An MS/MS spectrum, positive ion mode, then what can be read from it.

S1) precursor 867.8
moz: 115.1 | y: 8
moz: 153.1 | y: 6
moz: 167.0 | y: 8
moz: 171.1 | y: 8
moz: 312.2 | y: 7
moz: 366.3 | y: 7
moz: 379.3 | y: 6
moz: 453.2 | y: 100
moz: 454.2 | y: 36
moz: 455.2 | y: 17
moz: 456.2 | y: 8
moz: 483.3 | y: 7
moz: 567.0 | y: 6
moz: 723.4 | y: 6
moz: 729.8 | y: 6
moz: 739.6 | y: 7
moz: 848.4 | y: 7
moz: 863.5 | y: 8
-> Best ion formula, uncertain: C57H103O5+. It comes off at 3.9 min.

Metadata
Species: Cyanobacteria
Mass spectrometer: maXis
Preparation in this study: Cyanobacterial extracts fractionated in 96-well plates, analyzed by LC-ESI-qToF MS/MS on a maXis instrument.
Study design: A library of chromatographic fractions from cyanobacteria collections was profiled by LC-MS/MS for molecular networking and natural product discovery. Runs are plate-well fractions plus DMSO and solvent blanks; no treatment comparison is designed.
Sample: method: LC-ESI-qToF MS/MS, maXis
Project: Cyanobacteria
